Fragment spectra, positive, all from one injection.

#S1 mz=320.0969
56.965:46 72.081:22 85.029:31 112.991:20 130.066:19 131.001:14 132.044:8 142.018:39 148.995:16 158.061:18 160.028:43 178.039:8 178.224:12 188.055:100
Ion formula probably C11H15N5NaO5+. Collision energy 60.
Peak assignments: m/z 188.055 C6H7N5NaO+; m/z 132.044 C8H6NO+; m/z 130.066 C9H8N+; m/z 85.029 C4H5O2+; m/z 72.081 C4H10N+

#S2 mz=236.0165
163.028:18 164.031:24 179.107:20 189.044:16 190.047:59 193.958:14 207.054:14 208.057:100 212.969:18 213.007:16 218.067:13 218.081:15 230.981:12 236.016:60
Formula: undetermined. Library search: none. Collision energy 20.

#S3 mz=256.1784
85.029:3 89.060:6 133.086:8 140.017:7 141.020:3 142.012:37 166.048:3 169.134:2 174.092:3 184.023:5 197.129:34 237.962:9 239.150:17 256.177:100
Small ions: 169.134 C9H17N2O+. Formula: undetermined. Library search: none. Collision energy 20.

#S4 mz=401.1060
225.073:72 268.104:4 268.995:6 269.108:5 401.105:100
Ion formula probably C15H22NaO11+. Collision energy 15.
Peak assignments: m/z 401.105 C15H22NaO11+ (precursor); m/z 225.073 C9H14NaO5+

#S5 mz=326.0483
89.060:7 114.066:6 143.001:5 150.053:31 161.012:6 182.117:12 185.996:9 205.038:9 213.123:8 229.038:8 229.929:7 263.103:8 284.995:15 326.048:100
Small ions: 89.060 C4H9O2+. Formula: undetermined. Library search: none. Collision energy 25.

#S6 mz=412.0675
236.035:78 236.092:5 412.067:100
Mass differences fit C6H8O6 to 236.035. Candidate ion formulas, none certain: C15H19NNaO9S+ 0.33. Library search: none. Collision energy 15.

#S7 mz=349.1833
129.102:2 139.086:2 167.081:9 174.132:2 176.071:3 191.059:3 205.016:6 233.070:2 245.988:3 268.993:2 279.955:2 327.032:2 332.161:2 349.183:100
Small ions: 167.081 C8H11N2O2+, 139.086 C7H11N2O+, 129.102 C6H13N2O+. Formula: undetermined. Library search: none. Collision energy 20.

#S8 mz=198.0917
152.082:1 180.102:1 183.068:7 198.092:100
Likely formula C13H11NO ([M+H]+, ion C13H12NO+). Collision energy 15.
Peak assignments: m/z 198.092 C13H12NO+ (precursor); m/z 183.068 C12H9NO+•

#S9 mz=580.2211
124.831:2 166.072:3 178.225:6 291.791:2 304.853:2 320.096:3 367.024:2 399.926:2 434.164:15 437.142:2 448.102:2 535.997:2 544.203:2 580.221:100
Mass differences fit C6H10O4 to 434.164. Small ions: 166.072 C6H8N5O+. Formula: undetermined. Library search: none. Collision energy 20.

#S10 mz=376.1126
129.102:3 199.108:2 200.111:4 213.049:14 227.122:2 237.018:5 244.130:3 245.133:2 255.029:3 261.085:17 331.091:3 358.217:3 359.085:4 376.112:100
Mass differences fit NH3 to 359.085, CH3NO to 331.091. Small ions: 129.102 C6H13N2O+. Formula: undetermined. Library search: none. Collision energy 20.

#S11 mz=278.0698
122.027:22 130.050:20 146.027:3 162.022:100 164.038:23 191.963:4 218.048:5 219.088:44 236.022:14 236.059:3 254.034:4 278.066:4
Likely formula C10H15NO6S ([M+H]+, ion C10H16NO6S+). Likely class: Carboxylic acids and derivatives. Collision energy 15.
Peak assignments: m/z 236.022 C7H10NO6S+ (C3H6 lost); m/z 218.048 C8H12NO4S+ (C2H4O2 lost); m/z 164.038 C5H10NO3S+; m/z 162.022 C5H8NO3S+; m/z 130.050 C5H8NO3+; m/z 122.027 C3H8NO2S+

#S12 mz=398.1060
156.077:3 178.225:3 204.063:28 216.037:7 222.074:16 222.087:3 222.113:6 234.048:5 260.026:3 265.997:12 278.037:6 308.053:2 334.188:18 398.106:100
Ion formula probably C15H21NNaO10+. Collision energy 20.
Peak assignments: m/z 398.106 C15H21NNaO10+ (precursor); m/z 222.113 C12H16NO3+; m/z 222.074 C9H13NNaO4+; m/z 204.063 C9H11NNaO3+

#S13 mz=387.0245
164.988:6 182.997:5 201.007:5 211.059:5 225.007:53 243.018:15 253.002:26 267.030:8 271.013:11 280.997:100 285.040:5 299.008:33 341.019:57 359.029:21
Mass differences fit CO to 359.029, CH2O2 to 341.019. Formula: undetermined. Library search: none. Collision energy 15.

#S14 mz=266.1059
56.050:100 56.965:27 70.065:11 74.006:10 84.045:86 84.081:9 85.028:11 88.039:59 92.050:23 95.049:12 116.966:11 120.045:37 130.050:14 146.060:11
Candidate ion formulas, none certain: C10H20NO5S+ 0.78. Top candidate: [M+H]+ of C10H19NO5S. Assuming C10H20NO5S+: fragment formulas: 146.060 C9H8NO+, 130.050 C5H8NO3+, 120.045 C7H6NO+, 95.049 C6H7O+, 92.050 C6H6N+, 88.039 C3H6NO2+, 85.028 C4H5O2+, 84.081 C5H10N+, 84.045 C4H6NO+, 74.006 C2H4NS+, 70.065 C4H8N+, 56.050 C3H6N+. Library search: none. Collision energy 60.

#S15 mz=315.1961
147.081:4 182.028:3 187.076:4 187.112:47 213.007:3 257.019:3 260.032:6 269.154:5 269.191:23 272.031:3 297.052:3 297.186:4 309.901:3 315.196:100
[M+H]+ of C20H26O3; a weak lead is CC(C)c1ccc2c(c1)C(=O)CC1C(C)(C(=O)O)CCCC21C or something close to it. Collision energy 20.
Peak assignments: m/z 315.196 C20H27O3+ (precursor); m/z 297.186 C20H25O2+ (H2O lost); m/z 269.191 C19H25O+ (CH2O2 lost); m/z 269.154 C18H21O2+ (C2H6O lost); m/z 187.112 C13H15O+; m/z 187.076 C12H11O2+; m/z 147.081 C10H11O+
Candidates for C20H26O3 [M+H]+, with the chance of each: CC(C)c1ccc2c(c1)C(=O)CC1C(C)(C(=O)O)CCCC21C 0.40; not listed 0.60

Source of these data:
Study organism: Homo sapiens
Dataset: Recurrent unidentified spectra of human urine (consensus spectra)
